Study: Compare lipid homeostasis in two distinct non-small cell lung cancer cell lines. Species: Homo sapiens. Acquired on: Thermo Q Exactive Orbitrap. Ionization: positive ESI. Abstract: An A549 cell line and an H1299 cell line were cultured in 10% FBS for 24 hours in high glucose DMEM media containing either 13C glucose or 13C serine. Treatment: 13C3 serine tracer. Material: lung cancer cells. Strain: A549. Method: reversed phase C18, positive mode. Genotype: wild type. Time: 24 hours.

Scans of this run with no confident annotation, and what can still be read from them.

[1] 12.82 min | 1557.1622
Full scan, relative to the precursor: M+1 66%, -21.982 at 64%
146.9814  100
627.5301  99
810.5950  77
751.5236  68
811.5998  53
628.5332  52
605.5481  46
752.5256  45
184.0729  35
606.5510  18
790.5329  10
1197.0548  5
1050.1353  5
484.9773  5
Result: Tentative composition C86H164N3O16P2+. Another ion of the same compound would help confirm this. Some main peaks are unassigned, so the spectrum may be mixed.

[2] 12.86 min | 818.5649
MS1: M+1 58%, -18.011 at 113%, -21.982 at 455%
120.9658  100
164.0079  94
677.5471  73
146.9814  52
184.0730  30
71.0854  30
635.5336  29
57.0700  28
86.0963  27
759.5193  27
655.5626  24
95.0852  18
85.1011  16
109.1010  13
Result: Tentative composition C45H82NNaO8P+.
Peaks: m/z 164.0079 C2H8NNaO4P+ | m/z 146.9814 C2H5NaO4P+ | m/z 109.1010 C8H13+ | m/z 95.0852 C7H11+ | m/z 86.0963 C5H12N+ | m/z 85.1011 C6H13+ | m/z 71.0854 C5H11+ | m/z 57.0700 C4H9+

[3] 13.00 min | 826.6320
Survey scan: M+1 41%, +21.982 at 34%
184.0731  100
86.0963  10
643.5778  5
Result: Tentative composition C47H89NO8P+.
Peaks: m/z 184.0731 C5H15NO4P+ | m/z 86.0963 C5H12N+

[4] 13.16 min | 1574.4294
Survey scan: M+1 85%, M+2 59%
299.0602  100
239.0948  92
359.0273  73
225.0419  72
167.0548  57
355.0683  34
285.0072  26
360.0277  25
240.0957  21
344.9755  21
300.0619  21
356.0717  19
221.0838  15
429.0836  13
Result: Reads as siloxane background ion.

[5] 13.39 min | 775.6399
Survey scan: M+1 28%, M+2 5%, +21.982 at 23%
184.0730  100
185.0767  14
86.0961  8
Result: Lipid PC O-36:1 (C44H88NO7P, [M+H]+); chains and positions are not fixed. What was isolated is the M+1 isotope of that ion.

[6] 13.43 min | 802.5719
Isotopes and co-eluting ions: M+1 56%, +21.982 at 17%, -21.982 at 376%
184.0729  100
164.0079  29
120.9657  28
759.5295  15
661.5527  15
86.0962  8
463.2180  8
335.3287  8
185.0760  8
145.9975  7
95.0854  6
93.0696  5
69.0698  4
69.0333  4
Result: Tentative composition C45H82NNaO7P+. Likely class: Glycerophospholipids. Another ion of the same compound would help confirm this.
Peaks: m/z 759.5295 C43H77NaO7P+ | m/z 335.3287 C21H44NaO+ | m/z 164.0079 C2H8NNaO4P+ | m/z 145.9975 C2H6NNaO3P+ | m/z 95.0854 C7H11+ | m/z 93.0696 C7H9+ | m/z 86.0962 C5H12N+ | m/z 69.0698 C5H9+ | m/z 69.0333 C4H5O+

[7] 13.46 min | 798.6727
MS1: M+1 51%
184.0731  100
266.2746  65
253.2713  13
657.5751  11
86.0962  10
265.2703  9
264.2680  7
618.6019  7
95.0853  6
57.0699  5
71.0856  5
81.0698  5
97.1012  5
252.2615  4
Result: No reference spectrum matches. No confident formula. Small ions: 95.0853 C7H11+, 86.0962 C5H12N+, 71.0856 C5H11+, 57.0699 C4H9+.

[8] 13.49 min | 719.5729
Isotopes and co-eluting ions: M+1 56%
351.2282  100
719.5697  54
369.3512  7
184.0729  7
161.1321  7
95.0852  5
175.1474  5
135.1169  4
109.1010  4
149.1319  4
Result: Probably CE 22:6, C49H76O2, as [M+Na]+.
Peaks: m/z 719.5697 C49H76NaO2+ (precursor) | m/z 369.3512 C27H45+ | m/z 351.2282 C22H32NaO2+ | m/z 175.1474 C13H19+ | m/z 161.1321 C12H17+ | m/z 149.1319 C11H17+ | m/z 135.1169 C10H15+ | m/z 109.1010 C8H13+ | m/z 95.0852 C7H11+

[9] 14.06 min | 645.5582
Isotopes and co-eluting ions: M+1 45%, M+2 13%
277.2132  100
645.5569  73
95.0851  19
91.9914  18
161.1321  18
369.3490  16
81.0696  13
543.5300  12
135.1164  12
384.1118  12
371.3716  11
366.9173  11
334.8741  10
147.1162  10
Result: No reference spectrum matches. No confident formula. Small ions: 161.1321 C12H17+, 147.1162 C11H15+, 135.1164 C10H15+, 95.0851 C7H11+, 81.0696 C6H9+.

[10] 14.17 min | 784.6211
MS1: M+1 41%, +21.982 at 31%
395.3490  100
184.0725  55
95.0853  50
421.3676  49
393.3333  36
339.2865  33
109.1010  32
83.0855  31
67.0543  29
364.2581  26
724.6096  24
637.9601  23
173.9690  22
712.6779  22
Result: Ion formula C45H87NO7P+; adduct and structure open.

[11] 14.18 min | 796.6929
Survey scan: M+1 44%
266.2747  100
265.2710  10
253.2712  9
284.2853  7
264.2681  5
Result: Tentative composition C48H92NO7+. What was isolated is the M+2 isotope of that ion.

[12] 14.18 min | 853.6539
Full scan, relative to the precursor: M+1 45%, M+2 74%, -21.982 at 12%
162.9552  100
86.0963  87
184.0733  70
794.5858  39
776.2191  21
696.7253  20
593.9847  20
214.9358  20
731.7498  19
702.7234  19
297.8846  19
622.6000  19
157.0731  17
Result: Probably SM 42:1;O2, C47H95N2O6P, as [M+K]+. Another ion of the same compound would help confirm this.
Peaks: m/z 162.9552 C2H5KO4P+ | m/z 86.0963 C5H12N+

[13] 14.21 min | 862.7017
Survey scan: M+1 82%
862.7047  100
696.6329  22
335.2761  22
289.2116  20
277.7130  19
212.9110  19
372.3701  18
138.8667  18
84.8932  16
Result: Tentative composition C50H98NNaO6P+. Another ion of the same compound would help confirm this.

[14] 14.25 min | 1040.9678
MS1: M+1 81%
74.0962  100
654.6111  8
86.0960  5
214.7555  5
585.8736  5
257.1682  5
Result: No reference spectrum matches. No confident formula. Small ions: 86.0960 C5H12N+, 74.0962 C4H12N+.

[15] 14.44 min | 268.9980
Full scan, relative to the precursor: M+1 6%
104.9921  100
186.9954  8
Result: Probably not a sample metabolite as such: salt cluster ion, C6H9O6Na4+.

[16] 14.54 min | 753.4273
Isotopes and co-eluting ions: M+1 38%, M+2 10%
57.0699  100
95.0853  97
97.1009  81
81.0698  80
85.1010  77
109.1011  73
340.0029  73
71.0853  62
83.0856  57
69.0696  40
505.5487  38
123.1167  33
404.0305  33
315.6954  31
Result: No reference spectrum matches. No confident formula. Small ions: 123.1167 C9H15+, 109.1011 C8H13+, 97.1009 C7H13+, 95.0853 C7H11+, 85.1010 C6H13+, 83.0856 C6H11+, 81.0698 C6H9+, 71.0853 C5H11+, 69.0696 C5H9+, 57.0699 C4H9+.

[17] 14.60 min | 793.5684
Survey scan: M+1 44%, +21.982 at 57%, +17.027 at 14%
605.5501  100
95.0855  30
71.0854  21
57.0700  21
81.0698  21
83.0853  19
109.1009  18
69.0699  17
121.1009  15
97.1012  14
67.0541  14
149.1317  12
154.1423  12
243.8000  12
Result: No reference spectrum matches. No confident formula. Small ions: 149.1317 C11H17+, 121.1009 C9H13+, 109.1009 C8H13+, 97.1012 C7H13+, 95.0855 C7H11+, 83.0853 C6H11+, 81.0698 C6H9+, 71.0854 C5H11+, 69.0699 C5H9+, 67.0541 C5H7+, 57.0700 C4H9+.

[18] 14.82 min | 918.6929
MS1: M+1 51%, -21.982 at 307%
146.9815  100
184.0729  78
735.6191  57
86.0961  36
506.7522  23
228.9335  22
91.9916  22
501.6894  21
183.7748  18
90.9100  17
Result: Probably PC 44:3, C52H98NO8P, as [M+Na]+. Another ion of the same compound would help confirm this.
Peaks: m/z 146.9815 C2H5NaO4P+ | m/z 86.0961 C5H12N+

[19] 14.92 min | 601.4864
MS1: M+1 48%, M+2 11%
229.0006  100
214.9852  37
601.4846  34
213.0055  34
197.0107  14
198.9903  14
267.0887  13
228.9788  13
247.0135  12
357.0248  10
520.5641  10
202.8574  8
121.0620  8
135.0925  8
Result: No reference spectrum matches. No confident formula.

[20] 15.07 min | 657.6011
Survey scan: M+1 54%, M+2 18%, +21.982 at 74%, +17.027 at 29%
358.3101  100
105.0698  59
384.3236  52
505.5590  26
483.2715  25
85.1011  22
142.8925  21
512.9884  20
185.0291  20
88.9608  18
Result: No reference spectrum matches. No confident formula. Small ions: 105.0698 C8H9+, 85.1011 C6H13+.

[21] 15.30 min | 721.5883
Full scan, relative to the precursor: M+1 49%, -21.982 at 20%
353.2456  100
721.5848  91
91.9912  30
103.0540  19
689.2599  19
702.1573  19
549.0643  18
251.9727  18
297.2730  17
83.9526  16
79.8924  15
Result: Ion formula C49H78NaO2+; adduct and structure open. Another ion of the same compound would help confirm this.

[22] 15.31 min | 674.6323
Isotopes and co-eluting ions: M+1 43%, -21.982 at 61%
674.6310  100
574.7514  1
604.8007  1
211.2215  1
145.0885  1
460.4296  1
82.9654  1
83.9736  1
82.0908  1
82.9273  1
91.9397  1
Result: Reads as inorganic or metal-containing ion.

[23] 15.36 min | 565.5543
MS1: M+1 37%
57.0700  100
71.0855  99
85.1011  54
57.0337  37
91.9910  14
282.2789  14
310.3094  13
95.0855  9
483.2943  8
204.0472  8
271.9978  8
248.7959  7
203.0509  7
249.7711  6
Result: Tentative composition C37H73O3+. Another ion of the same compound would help confirm this.
Peaks: m/z 95.0855 C7H11+ | m/z 85.1011 C6H13+ | m/z 71.0855 C5H11+ | m/z 57.0700 C4H9+ | m/z 57.0337 C3H5O+

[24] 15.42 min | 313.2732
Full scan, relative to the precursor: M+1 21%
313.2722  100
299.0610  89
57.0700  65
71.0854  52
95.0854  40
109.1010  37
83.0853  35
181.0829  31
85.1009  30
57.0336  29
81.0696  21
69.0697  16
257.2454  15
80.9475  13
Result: Ion formula C19H37O3+; adduct and structure open.
Peaks: m/z 313.2722 C19H37O3+ (precursor) | m/z 109.1010 C8H13+ | m/z 95.0854 C7H11+ | m/z 85.1009 C6H13+ | m/z 83.0853 C6H11+ | m/z 81.0696 C6H9+ | m/z 71.0854 C5H11+ | m/z 69.0697 C5H9+ | m/z 57.0700 C4H9+ | m/z 57.0336 C3H5O+

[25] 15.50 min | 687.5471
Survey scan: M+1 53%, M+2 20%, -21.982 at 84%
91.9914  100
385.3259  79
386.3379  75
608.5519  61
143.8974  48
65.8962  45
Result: Ion formula C45H76KO2+; adduct and structure open. Another ion of the same compound would help confirm this.

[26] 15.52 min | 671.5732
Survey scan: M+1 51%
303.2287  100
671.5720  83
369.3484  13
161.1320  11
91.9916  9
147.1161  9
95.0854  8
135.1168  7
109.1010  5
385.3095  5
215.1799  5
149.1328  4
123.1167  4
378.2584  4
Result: A weak lead: CE 18:2, C45H76O2, [M+Na]+.
Peaks: m/z 671.5720 C45H76NaO2+ (precursor) | m/z 385.3095 C26H41O2+ | m/z 303.2287 C18H32NaO2+ | m/z 215.1799 C16H23+ | m/z 161.1320 C12H17+ | m/z 149.1328 C11H17+ | m/z 147.1161 C11H15+ | m/z 135.1168 C10H15+ | m/z 123.1167 C9H15+ | m/z 109.1010 C8H13+ | m/z 95.0854 C7H11+

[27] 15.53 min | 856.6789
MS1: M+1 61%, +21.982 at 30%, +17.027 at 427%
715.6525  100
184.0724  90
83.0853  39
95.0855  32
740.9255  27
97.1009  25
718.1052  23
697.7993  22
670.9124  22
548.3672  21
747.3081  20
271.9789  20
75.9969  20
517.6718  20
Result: Tentative composition C49H95NO8P+.
Peaks: m/z 184.0724 C5H15NO4P+ | m/z 97.1009 C7H13+ | m/z 95.0855 C7H11+ | m/z 83.0853 C6H11+

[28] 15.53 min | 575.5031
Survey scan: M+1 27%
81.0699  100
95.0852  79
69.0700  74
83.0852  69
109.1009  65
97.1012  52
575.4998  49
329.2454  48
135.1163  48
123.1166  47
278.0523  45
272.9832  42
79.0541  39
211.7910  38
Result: Ion formula C37H67O4+; adduct and structure open.
Peaks: m/z 575.4998 C37H67O4+ (precursor) | m/z 135.1163 C10H15+ | m/z 123.1166 C9H15+ | m/z 109.1009 C8H13+ | m/z 97.1012 C7H13+ | m/z 95.0852 C7H11+ | m/z 83.0852 C6H11+ | m/z 81.0699 C6H9+ | m/z 79.0541 C6H7+ | m/z 69.0700 C5H9+

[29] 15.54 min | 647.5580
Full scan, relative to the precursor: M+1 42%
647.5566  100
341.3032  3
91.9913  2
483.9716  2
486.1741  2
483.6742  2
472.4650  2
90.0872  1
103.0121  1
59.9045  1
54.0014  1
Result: Ion formula C39H76NaO5+; adduct and structure open. Another ion of the same compound would help confirm this.
